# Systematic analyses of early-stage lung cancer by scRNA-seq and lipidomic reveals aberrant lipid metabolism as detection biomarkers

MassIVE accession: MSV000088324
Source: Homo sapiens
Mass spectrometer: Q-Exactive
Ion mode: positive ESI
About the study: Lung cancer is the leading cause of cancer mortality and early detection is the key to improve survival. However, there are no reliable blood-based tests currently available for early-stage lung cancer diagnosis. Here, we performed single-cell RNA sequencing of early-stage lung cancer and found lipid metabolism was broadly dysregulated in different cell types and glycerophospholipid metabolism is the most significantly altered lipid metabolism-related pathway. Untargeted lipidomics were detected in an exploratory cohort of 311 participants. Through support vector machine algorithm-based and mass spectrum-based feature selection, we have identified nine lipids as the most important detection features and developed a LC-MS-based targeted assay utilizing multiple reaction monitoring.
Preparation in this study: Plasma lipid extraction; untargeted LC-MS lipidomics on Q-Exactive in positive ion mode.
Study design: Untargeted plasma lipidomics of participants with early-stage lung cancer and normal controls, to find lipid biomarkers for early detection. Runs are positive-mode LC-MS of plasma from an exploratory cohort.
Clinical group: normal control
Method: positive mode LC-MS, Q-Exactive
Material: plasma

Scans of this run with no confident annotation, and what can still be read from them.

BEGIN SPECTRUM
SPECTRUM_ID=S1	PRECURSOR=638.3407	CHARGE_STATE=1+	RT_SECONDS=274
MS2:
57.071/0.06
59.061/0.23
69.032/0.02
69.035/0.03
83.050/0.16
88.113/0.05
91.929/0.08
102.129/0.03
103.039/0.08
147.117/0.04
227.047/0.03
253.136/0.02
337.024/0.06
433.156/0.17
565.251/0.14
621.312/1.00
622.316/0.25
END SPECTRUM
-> Low-mass fragments fit 103.039 C4H7O3+, 88.113 C5H14N+, 59.061 C2H7N2+, 57.071 C4H9+. Formula candidates: C30H48N5O10+, score 0.24; C35H48N3O8+, score 0.17; C36H46F2N3O5+, score 0.10.

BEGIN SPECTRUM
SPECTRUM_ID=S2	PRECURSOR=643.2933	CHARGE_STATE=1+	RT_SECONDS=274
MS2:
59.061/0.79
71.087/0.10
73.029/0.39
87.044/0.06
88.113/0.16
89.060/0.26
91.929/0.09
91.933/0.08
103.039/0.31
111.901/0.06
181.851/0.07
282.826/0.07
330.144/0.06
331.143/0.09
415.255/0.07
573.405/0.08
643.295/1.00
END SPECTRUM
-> Low-mass fragments fit 103.039 C4H7O3+, 89.060 C4H9O2+, 88.113 C5H14N+, 87.044 C4H7O2+, 73.029 C3H5O2+, 71.087 C5H11+, 59.061 C2H7N2+. Commonly read as 89.060 (polyethylene glycol unit), though other structures fit.

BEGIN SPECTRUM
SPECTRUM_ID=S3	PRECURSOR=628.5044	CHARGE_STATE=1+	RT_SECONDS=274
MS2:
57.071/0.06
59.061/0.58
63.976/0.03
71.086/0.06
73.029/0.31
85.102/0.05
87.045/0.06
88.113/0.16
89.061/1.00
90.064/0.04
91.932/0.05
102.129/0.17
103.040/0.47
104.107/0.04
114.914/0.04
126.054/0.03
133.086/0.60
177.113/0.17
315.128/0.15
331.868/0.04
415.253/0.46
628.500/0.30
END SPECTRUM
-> Low-mass fragments fit 103.040 C4H7O3+, 102.129 C6H16N+, 89.061 C4H9O2+, 88.113 C5H14N+, 87.045 C4H7O2+, 85.102 C6H13+, 73.029 C3H5O2+, 71.086 C5H11+, 59.061 C2H7N2+, 57.071 C4H9+. Commonly read as 89.061 (polyethylene glycol unit), though other structures fit.

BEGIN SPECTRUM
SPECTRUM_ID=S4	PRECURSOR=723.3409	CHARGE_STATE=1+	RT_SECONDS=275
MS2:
57.071/0.01 C4H9+
59.061/0.02
60.082/0.01
71.050/0.02 C4H7O+
83.050/0.04 C5H7O+
88.113/0.04
91.933/0.01
101.060/0.01
102.128/0.21
103.132/0.02
113.000/0.02
189.032/0.25
190.035/0.01
241.063/0.03
245.094/0.07
323.139/0.05
393.180/0.03
401.210/0.03
423.192/0.06
424.197/0.01
517.175/0.02
723.341/1.00 C35H58NaO10P2+ precursor
END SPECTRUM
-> Likely formula C35H58O10P2 ([M+Na]+, ion C35H58NaO10P2+). Another ion of the same compound would help confirm this. Confidence 0.70.

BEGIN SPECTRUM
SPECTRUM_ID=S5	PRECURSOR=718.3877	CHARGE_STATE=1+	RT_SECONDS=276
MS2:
57.071/0.07 C4H9+
59.061/0.02
71.050/0.07 C4H7O+
77.930/0.03
83.050/0.39 C5H7O+
101.060/0.07 C5H9O2+
113.000/0.03
147.081/0.02
189.032/1.00 C7H10O4P+
190.035/0.05
241.063/0.46 C11H14O4P+
242.066/0.03
245.094/0.59 C11H18O4P+
246.098/0.04
257.094/0.02
301.156/0.02
371.199/0.02
401.210/0.86 C20H34O6P+
402.212/0.10
701.360/0.63 C35H59O10P2+
702.363/0.15
END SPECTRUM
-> Likely formula C35H58O10P2 ([M+NH4]+, ion C35H62NO10P2+). Confidence 0.75.
Ranked candidates for C35H58O10P2 [M+NH4]+: COP(=O)(OCC(CO)(CO)COP(=O)(OC)Oc1ccc(C(C)(C)C)cc1C(C)(C)C)Oc1ccc(C(C)(C)C)cc1C(C)(C)C (in silico) (0.13); something else (0.87)

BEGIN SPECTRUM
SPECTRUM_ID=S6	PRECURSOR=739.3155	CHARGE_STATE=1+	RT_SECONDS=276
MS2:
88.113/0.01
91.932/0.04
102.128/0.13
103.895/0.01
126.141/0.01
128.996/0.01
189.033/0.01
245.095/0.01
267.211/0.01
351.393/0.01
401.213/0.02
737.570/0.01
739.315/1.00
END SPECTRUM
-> Best ion formula, uncertain: C35H58KO10P2+. Another ion of the same compound would help confirm this.

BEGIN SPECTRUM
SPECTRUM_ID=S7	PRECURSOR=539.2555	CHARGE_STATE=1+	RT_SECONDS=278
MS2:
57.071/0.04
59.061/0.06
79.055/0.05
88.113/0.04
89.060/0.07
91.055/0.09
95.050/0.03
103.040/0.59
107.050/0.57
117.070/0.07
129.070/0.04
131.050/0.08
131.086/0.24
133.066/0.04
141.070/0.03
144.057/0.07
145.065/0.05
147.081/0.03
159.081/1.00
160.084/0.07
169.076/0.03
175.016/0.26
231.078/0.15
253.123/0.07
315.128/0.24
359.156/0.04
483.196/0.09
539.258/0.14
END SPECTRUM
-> Low-mass fragments fit 131.086 C10H11+, 103.040 C4H7O3+, 91.055 C7H7+, 89.060 C4H9O2+, 59.061 C2H7N2+.

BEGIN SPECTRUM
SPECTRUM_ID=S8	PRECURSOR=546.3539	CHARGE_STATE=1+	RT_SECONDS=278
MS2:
57.071/0.11 C4H9+
59.061/0.06
69.071/0.02
71.074/0.03
71.086/0.15 C5H11+
81.071/0.05 C6H9+
83.086/0.04 C6H11+
85.102/0.08 C6H13+
86.097/0.41 C5H12N+
88.113/0.02
89.060/0.05
91.929/0.09
95.086/0.10 C7H11+
97.102/0.05 C7H13+
104.108/0.19 C5H14NO+
125.000/0.02
146.982/0.98 C2H5NaO4P+
184.074/0.11
185.072/0.11
228.233/0.06 C14H30NO+
229.061/0.50 C8H15NaO4P+
258.112/0.04
261.088/1.00 C9H19NaO5P+
341.306/0.39 C21H41O3+
342.310/0.06
487.281/0.39 C23H45NaO7P+
488.285/0.04
546.354/0.90 C26H54NNaO7P+ precursor
END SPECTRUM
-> Likely the lipid LPC 18:0 (C26H54NO7P, [M+Na]+). Confidence 0.73.

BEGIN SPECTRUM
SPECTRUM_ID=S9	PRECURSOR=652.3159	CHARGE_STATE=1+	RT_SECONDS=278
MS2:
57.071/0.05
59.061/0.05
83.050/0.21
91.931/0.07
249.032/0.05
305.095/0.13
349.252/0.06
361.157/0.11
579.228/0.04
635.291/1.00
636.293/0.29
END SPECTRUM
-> Mass differences fit NH3 to 635.291. Formula candidates: C42H42N3O4+, score 0.16.

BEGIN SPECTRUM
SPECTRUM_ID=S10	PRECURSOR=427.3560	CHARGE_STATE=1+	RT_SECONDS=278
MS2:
55.055/0.05 C4H7+
57.071/0.10 C4H9+
59.061/0.05
69.071/0.29 C5H9+
71.086/0.09 C5H11+
81.071/0.06 C6H9+
83.086/0.11 C6H11+
85.029/0.08 C4H5O2+
85.102/0.02
88.113/0.06
91.929/0.06
95.086/0.06 C7H11+
97.102/0.06 C7H13+
101.060/0.06 C5H9O2+
109.102/0.05 C8H13+
111.044/0.06 C6H7O2+
111.117/0.04 C8H15+
129.055/0.09
149.097/0.09 C10H13O+
163.112/0.07 C11H15O+
165.091/1.00 C10H13O2+
166.094/0.07
175.112/0.02
177.091/0.07 C11H13O2+
191.107/0.09 C12H15O2+
203.107/0.04 C13H15O2+
205.123/0.14 C13H17O2+
427.358/0.24 C29H47O2+ precursor
END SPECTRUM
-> [M+H]+ of C29H46O2; a weak lead is CC(C)=CCCC(C)=CCCC(C)CCCC1(C)CCc2c(C)c(O)c(C)c(C)c2O1 or something close to it. Class: Prenol lipids. Confidence 0.51.
Ranked candidates for C29H46O2 [M+H]+: CC(C)=CCCC(C)=CCCC(C)CCCC1(C)CCc2c(C)c(O)c(C)c(C)c2O1 (0.42); something else (0.58)

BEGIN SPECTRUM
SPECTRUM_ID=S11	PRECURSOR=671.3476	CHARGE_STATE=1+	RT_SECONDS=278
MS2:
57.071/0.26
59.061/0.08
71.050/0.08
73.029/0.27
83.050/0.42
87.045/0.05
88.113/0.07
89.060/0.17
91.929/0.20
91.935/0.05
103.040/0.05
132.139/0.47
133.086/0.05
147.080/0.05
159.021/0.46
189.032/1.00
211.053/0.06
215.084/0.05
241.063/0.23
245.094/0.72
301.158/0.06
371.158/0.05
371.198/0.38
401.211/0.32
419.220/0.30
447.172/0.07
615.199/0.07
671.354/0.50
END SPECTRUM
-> Low-mass fragments fit 132.139 C7H18NO+, 103.040 C4H7O3+, 89.060 C4H9O2+, 88.113 C5H14N+, 73.029 C3H5O2+, 59.061 C2H7N2+, 57.071 C4H9+. Commonly read as 89.060 (polyethylene glycol unit), though other structures fit. Formula candidates: C41H48N2NaO5+, score 0.14.

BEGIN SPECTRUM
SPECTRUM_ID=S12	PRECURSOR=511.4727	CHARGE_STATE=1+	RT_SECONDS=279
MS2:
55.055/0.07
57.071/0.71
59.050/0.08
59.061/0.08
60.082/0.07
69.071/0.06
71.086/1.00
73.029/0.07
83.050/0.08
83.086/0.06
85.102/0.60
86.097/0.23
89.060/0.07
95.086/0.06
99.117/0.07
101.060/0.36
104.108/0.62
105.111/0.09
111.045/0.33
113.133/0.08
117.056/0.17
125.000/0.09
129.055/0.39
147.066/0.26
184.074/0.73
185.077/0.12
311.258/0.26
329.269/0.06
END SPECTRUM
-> Low-mass fragments fit 117.056 C5H9O3+, 113.133 C8H17+, 104.108 C5H14NO+, 99.117 C7H15+, 95.086 C7H11+, 89.060 C4H9O2+, 86.097 C5H12N+, 85.102 C6H13+, 83.086 C6H11+, 73.029 C3H5O2+, 71.086 C5H11+, 69.071 C5H9+, 60.082 C3H10N+, 59.061 C2H7N2+, 59.050 C3H7O+, 57.071 C4H9+, 55.055 C4H7+. Commonly read as 104.108 (choline), though other structures fit.

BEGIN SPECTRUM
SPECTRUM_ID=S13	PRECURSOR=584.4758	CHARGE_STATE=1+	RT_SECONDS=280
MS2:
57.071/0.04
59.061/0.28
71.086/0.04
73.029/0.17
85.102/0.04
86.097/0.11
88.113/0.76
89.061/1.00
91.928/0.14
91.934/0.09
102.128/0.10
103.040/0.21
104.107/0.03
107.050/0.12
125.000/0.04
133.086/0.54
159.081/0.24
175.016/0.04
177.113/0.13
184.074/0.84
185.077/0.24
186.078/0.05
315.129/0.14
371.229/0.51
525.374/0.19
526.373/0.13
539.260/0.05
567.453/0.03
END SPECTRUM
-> Low-mass fragments fit 103.040 C4H7O3+, 102.128 C6H16N+, 89.061 C4H9O2+, 88.113 C5H14N+, 86.097 C5H12N+, 73.029 C3H5O2+, 59.061 C2H7N2+. Commonly read as 89.061 (polyethylene glycol unit), though other structures fit.

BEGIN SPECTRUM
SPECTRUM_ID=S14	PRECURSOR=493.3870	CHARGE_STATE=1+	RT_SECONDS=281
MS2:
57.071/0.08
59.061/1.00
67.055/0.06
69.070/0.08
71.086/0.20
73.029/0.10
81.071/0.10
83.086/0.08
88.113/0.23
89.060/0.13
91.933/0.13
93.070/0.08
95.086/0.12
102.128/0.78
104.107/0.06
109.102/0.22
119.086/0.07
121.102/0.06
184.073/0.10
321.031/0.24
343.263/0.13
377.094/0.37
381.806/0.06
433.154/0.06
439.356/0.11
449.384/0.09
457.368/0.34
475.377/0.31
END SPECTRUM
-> Best ion formula, uncertain: C30H53O5+. This spectrum alone may not be enough to confirm it. Much of the strong signal is not assigned to this ion.

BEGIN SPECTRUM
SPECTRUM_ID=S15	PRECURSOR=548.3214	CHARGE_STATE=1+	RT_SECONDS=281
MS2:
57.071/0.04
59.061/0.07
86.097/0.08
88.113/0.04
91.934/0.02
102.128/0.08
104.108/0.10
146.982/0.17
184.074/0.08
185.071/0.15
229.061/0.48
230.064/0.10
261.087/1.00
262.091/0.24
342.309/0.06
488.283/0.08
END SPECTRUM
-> Low-mass fragments fit 104.108 C5H14NO+, 102.128 C6H16N+, 86.097 C5H12N+, 59.061 C2H7N2+.

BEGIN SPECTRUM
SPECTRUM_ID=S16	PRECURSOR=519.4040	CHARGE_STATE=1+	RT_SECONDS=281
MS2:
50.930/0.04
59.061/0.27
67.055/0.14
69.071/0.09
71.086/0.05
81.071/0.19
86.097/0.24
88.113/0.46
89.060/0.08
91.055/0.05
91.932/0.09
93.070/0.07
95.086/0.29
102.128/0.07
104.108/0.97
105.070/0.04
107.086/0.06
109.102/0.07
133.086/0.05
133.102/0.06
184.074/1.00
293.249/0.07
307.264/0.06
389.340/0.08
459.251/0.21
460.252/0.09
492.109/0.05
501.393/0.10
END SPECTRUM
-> Low-mass fragments fit 107.086 C8H11+, 104.108 C5H14NO+, 102.128 C6H16N+, 95.086 C7H11+, 93.070 C7H9+, 89.060 C4H9O2+, 88.113 C5H14N+, 86.097 C5H12N+, 81.071 C6H9+, 71.086 C5H11+, 69.071 C5H9+, 67.055 C5H7+, 59.061 C2H7N2+. Commonly read as 104.108 (choline), though other structures fit.

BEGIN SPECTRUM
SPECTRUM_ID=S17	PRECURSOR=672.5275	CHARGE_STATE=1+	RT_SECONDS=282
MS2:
55.085/0.03
57.071/0.10 C4H9+
58.888/0.03
59.061/1.00
71.086/0.29 C5H11+
73.029/0.28 C3H5O2+
73.065/0.06 C4H9O+
83.050/0.05 C5H7O+
85.102/0.10 C6H13+
87.045/0.10 C4H7O2+
89.061/0.68 C4H9O2+
91.932/0.21
102.129/0.04
103.039/0.10 C4H7O3+
117.092/0.05 C6H13O2+
133.086/0.35 C6H13O3+
142.961/0.05
146.982/0.05
188.987/0.04
189.032/0.05
264.228/0.05
459.285/0.06 C20H43O11+
655.502/0.08 C34H71O11+
END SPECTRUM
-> Best ion formula, uncertain: C34H74NO11+. This scan alone may not settle the call. Confidence 0.72.
Ranked candidates for C34H70O11 [M+NH4]+: CCCCCCCCCCCCCCOCCOCCOCCOCCOCCOCCOCCOCCOCCOCCO (0.25); CCCCCCCCOCCOCCOCCOCCOCCOCCOCCOCCOCCOCCOCCCCCC (0.09); something else (0.66)

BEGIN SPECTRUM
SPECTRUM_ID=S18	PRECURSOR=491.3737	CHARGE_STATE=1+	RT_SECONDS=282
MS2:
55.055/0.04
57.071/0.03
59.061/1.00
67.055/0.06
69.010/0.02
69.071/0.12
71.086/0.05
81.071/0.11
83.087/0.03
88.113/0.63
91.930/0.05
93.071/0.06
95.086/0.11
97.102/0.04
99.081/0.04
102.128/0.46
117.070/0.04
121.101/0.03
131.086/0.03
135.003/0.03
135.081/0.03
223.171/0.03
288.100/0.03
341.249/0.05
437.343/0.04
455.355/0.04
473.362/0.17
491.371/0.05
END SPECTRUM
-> Low-mass fragments fit 102.128 C6H16N+, 95.086 C7H11+, 93.071 C7H9+, 88.113 C5H14N+, 81.071 C6H9+, 69.071 C5H9+, 67.055 C5H7+, 59.061 C2H7N2+.

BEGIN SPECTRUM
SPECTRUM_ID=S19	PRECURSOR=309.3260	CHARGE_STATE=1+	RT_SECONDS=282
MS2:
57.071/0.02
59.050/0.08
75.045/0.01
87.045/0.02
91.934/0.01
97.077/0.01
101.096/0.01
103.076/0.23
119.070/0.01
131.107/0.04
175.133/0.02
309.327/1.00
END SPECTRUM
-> Low-mass fragments fit 87.045 C4H7O2+, 59.050 C3H7O+, 57.071 C4H9+.
